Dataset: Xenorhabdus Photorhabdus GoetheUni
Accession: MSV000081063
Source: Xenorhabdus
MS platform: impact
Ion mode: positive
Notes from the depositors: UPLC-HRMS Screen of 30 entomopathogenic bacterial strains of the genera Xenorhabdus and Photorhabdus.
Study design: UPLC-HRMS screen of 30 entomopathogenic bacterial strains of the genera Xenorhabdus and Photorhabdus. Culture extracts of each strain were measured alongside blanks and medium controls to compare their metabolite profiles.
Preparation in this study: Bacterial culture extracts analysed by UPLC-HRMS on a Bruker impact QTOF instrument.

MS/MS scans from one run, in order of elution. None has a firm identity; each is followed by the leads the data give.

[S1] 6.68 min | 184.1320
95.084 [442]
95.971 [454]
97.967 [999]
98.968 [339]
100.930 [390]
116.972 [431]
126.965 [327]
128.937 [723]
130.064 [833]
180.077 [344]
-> Ion formula probably C10H18NO2+. Much of the strong signal is not assigned to this ion.

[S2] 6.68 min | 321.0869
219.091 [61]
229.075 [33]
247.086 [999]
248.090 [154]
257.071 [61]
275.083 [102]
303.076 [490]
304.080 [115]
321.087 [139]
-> C18H13N2O4+; most likely C18H12N2O4 as [M+H]+. No structure assigned.
Fragment ions: m/z 219.091 C15H11N2+ (C3H2O4 lost); m/z 247.086 C16H11N2O+ (C2H2O3 lost); m/z 257.071 C17H9N2O+ (CH2O2 + H2O lost); m/z 275.083 C17H11N2O2+ (CH2O2 lost); m/z 303.076 C18H11N2O3+ (H2O lost); m/z 321.087 precursor

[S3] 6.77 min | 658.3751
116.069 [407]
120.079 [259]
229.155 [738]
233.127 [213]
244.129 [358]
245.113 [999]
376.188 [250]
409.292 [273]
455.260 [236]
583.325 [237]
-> Fragments with one fitting formula: 116.069 C5H10NO2+. No formula scored well. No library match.

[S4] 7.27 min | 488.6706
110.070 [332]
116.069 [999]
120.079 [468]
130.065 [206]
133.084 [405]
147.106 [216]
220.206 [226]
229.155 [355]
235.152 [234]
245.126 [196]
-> Fragments with one fitting formula: 130.065 C9H8N+, 116.069 C5H10NO2+. Often a marker: 130.065 (indole methylene); isomers are possible. No formula scored well. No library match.

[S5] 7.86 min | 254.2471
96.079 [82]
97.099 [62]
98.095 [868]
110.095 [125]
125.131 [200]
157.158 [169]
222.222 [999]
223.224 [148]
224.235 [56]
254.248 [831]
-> C16H32NO+; most likely C16H31NO as [M+H]+. No structure assigned.
Fragment ions: m/z 96.079 C6H10N+ (C10H22O lost); m/z 97.099 C7H13+ (C9H19NO lost); m/z 98.095 C6H12N+ (C10H20O lost); m/z 110.095 C7H12N+ (C9H20O lost); m/z 125.131 C9H17+ (C7H15NO lost); m/z 157.158 C10H21O+ (C6H11N lost); m/z 222.222 C15H28N+ (CH4O lost); m/z 224.235 C15H30N+ (CH2O lost); m/z 254.248 precursor

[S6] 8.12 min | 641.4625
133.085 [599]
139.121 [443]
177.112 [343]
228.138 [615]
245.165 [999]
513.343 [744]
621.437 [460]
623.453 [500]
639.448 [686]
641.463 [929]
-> Neutral losses: H2O to 623.453. Candidate ion formulas, none certain: C37H61N4O5+ (score 0.21, explains 96%); C42H61N2O3+ (score 0.18, explains 96%). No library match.

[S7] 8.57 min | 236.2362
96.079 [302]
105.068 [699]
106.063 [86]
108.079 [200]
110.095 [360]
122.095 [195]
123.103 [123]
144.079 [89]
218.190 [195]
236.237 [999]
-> Ion formula probably C16H30N+.
Fragment ions: m/z 96.079 C6H10N+ (C10H20 lost); m/z 105.068 C8H9+ (C8H21N lost); m/z 108.079 C7H10N+ (C9H20 lost); m/z 110.095 C7H12N+ (C9H18 lost); m/z 122.095 C8H12N+ (C8H18 lost); m/z 236.237 precursor

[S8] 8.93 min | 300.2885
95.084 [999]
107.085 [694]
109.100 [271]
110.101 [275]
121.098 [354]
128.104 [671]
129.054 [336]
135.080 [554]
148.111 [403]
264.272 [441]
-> Ion formula probably C18H38NO2+. Much of the strong signal is not assigned to this ion.

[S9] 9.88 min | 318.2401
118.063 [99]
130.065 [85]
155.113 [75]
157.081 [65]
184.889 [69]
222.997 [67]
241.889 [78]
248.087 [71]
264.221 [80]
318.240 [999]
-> Ion formula probably C20H32NO2+. This scan alone may not settle the call.

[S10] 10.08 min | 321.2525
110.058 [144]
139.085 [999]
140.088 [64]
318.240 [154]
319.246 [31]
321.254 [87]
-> Ion formula probably C19H33N2O2+.
Fragment ions: m/z 110.058 C6H8NO+; m/z 139.085 C7H11N2O+ (C12H22O lost); m/z 321.254 precursor

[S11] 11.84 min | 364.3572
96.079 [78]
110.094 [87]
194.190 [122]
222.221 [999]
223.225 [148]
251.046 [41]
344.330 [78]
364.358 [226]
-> Candidate ion formulas, none certain: C24H46NO+ (score 0.82, explains 71%). Top candidate: [M+H]+ of C24H45NO. Assuming C24H46NO+: assigned ions: 222.221 C15H28N+, 194.190 C13H24N+, 110.094 C7H12N+, 96.079 C6H10N+. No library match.
